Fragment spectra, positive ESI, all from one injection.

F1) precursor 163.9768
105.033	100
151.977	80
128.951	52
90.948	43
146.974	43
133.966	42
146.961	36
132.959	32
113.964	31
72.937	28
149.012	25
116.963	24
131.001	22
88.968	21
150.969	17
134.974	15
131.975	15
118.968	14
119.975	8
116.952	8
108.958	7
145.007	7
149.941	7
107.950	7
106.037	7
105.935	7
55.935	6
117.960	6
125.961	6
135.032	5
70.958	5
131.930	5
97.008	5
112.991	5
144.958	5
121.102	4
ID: Likely inorganic or metal-containing ion. Elutes at 0.9 min.

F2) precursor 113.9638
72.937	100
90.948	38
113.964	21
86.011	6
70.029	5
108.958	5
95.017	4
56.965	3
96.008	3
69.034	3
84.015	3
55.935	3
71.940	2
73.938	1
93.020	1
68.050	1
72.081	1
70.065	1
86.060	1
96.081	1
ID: Likely iron adduct ion: FeC2H4NO+. Elutes at 0.9 min.

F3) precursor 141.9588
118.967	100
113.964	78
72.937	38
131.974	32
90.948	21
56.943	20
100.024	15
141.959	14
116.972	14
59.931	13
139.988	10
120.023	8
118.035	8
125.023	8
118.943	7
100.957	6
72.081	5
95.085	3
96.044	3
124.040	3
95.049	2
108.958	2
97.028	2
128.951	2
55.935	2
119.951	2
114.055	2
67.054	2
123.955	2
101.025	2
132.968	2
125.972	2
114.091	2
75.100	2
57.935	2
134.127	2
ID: Likely inorganic or metal-containing ion. Elutes at 0.9 min.

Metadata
Acquired on: Q Exactive
Sample: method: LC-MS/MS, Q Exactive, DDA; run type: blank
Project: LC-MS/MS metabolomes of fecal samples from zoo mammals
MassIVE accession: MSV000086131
